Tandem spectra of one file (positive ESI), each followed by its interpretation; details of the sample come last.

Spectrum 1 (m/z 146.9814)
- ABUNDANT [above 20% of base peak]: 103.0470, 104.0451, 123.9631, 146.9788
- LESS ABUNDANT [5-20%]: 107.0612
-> Likely inorganic or metal-containing ion. This scan alone may not settle the call. Confidence 0.55. Retention 8.8 min.

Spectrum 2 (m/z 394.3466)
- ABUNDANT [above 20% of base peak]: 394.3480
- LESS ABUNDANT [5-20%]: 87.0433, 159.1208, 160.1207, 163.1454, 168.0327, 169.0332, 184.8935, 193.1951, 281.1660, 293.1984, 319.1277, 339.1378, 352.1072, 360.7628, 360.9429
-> Ion formula probably C28H44N+. This scan alone may not settle the call. Retention 8.8 min.

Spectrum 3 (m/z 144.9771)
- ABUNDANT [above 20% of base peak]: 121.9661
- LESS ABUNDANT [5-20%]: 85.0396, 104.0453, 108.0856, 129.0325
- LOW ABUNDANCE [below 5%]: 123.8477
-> Likely inorganic or metal-containing ion. Confidence 0.80. Retention 8.8 min.

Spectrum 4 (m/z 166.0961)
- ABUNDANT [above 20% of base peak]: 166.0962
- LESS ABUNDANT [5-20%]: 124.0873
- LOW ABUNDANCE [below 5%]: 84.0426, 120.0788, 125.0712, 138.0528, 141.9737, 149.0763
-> Ion formula probably C8H12N3O+. This scan alone may not settle the call. Confidence 0.72. Retention 8.9 min.
Annotated peaks: 166.0962 = C8H12N3O+ (precursor); 125.0712 = C6H9N2O+; 124.0873 = C6H10N3+

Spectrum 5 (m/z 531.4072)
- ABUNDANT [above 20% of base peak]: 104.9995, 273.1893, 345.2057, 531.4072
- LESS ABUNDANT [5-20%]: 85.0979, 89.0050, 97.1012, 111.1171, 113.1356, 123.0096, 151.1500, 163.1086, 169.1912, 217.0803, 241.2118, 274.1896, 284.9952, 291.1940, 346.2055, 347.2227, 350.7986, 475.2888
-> Likely CCCCCCCCCCCCOC(=O)CCSCCC(=O)OCCCCCCC(O)CCCCC or a close isomer (C30H58O5S, [M+H]+). Retention 8.9 min.

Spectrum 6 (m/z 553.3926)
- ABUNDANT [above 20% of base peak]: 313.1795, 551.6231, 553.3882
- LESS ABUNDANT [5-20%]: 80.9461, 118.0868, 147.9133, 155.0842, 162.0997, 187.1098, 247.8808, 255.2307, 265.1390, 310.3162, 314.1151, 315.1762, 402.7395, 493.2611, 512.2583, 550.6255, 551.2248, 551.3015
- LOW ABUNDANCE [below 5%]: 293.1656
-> Ion formula probably C30H58NaO5S+. This scan alone may not settle the call. Retention 8.9 min.

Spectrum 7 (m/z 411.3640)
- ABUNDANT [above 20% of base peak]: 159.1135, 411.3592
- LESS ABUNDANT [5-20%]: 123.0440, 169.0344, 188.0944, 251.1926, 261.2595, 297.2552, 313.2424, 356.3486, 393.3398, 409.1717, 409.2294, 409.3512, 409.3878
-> Ion formula probably C29H47O+. This scan alone may not settle the call. Retention 8.9 min.

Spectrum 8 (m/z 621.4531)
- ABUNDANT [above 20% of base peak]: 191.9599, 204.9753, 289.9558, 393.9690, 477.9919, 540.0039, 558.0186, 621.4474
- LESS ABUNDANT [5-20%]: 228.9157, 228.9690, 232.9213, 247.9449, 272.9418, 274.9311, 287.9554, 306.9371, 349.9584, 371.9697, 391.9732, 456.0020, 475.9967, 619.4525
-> Ion formula probably C38H62NaO5+. Another ion of the same compound would help confirm this. Much of the strong signal is not assigned to this ion. Retention 9.0 min.

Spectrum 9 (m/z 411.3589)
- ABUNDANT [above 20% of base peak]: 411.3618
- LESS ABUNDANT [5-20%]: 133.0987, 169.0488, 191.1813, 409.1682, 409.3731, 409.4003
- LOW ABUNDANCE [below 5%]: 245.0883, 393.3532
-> Ion formula probably C29H47O+. This scan alone may not settle the call. Retention 9.0 min.

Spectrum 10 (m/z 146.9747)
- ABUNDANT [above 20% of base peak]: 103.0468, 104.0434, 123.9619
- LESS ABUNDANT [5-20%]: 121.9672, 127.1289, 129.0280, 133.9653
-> Likely inorganic or metal-containing ion. Confidence 0.80. Retention 9.0 min.

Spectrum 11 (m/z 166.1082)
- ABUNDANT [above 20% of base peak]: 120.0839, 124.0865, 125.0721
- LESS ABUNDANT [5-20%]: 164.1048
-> Likely formula C7H11N5 ([M+H]+, ion C7H12N5+). Confidence 0.72. Retention 9.2 min.
Annotated peaks: 124.0865 = C6H10N3+

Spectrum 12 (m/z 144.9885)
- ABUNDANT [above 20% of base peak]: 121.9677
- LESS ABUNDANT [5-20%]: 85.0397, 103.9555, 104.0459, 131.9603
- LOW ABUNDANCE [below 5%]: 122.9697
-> Likely inorganic or metal-containing ion. Confidence 0.80. Retention 9.3 min.

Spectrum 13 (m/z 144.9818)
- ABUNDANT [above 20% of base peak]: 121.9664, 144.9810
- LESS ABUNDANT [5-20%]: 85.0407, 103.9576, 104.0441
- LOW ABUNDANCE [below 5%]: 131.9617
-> Likely inorganic or metal-containing ion. Confidence 0.80. Retention 9.5 min.

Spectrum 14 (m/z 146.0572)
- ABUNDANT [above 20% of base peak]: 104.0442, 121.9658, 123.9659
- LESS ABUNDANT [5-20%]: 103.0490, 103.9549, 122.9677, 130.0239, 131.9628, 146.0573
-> Ion formula probably C4H8N3O3+. Retention 9.5 min.

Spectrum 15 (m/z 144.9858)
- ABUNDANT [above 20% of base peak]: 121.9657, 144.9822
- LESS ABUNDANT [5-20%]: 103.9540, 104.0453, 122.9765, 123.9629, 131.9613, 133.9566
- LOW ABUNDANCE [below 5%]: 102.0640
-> Likely inorganic or metal-containing ion. This scan alone may not settle the call. Confidence 0.65. Retention 9.5 min.

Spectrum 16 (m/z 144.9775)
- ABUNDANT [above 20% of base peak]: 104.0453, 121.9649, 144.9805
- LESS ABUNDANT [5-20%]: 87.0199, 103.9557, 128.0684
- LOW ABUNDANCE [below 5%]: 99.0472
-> Likely inorganic or metal-containing ion. Confidence 0.80. Retention 9.5 min.

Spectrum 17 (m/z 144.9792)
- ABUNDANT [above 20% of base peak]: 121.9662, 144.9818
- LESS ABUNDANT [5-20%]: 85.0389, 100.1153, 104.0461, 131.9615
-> Likely inorganic or metal-containing ion. Confidence 0.80. Retention 9.5 min.

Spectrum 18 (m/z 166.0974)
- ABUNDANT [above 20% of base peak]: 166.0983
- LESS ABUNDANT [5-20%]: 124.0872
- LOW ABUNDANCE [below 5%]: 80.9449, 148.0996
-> Likely formula C8H11N3O ([M+H]+, ion C8H12N3O+). Confidence 0.71. Retention 9.6 min.
Annotated peaks: 166.0983 = C8H12N3O+ (precursor); 124.0872 = C6H10N3+

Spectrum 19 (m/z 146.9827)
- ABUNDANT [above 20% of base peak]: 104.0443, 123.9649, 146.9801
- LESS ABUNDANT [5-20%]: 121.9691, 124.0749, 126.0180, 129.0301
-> Likely inorganic or metal-containing ion. Confidence 0.80. Retention 9.7 min.

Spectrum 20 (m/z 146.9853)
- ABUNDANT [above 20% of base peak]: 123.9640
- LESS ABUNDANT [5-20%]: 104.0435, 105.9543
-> Likely inorganic or metal-containing ion. This scan alone may not settle the call. Confidence 0.63. Retention 9.7 min.

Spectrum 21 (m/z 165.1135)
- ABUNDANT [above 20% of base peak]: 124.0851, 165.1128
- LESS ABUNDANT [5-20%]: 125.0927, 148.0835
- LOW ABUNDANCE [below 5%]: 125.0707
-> Ion formula probably C8H13N4+. This scan alone may not settle the call. Retention 9.8 min.

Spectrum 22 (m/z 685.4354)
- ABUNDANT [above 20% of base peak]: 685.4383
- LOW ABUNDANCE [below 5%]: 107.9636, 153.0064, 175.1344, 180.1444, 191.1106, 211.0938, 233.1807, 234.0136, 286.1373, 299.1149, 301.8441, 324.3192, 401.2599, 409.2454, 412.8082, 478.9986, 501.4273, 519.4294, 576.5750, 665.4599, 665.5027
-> Ion formula probably C42H63NaO4P+. Another ion of the same compound would help confirm this. Retention 9.8 min.

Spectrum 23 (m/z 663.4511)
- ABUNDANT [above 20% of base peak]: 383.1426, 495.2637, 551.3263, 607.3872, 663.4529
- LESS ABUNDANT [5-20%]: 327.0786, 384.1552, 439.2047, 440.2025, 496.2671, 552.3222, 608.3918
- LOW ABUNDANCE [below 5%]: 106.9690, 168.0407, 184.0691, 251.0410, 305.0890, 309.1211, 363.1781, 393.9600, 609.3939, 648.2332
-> Likely formula C42H63O4P ([M+H]+, ion C42H64O4P+). Likely class: Organic phosphoric acids and derivatives. Confidence 0.88. Retention 9.8 min.
Structure candidates for C42H63O4P [M+H]+, most likely first: Tris(2,4-di-tert-butylphenyl)phosphate, CC(C)(C)c1ccc(OP(=O)(Oc2ccc(C(C)(C)C)cc2C(C)(C)C)Oc2ccc(C(C)(C)C)cc2C(C)(C)C)c(C(C)(C)C)c1, p=21%; something else, p=79%
Annotated peaks: 663.4529 = C42H64O4P+ (precursor); 607.3872 = C38H56O4P+; 551.3263 = C34H48O4P+; 495.2637 = C30H40O4P+; 439.2047 = C26H32O4P+; 383.1426 = C22H24O4P+

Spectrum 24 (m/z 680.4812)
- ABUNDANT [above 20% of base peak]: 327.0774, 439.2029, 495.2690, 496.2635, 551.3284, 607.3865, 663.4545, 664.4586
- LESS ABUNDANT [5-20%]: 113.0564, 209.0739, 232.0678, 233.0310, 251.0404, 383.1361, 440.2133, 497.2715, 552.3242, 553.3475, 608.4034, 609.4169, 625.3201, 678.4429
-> Ion formula probably C42H67NO4P+. Likely class: Organic phosphoric acids and derivatives. Confidence 0.83. Retention 9.8 min.
Annotated peaks: 663.4545 = C42H64O4P+; 607.3865 = C38H56O4P+; 553.3475 = C34H50O4P+; 552.3242 = C33H47NO4P+; 551.3284 = C34H48O4P+; 496.2635 = C29H39NO4P+; 495.2690 = C30H40O4P+; 440.2133 = C26H33O4P+•; 439.2029 = C26H32O4P+; 327.0774 = C18H16O4P+

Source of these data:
Organism or sample type: Homo sapiens
MS platform: maXis
Preparation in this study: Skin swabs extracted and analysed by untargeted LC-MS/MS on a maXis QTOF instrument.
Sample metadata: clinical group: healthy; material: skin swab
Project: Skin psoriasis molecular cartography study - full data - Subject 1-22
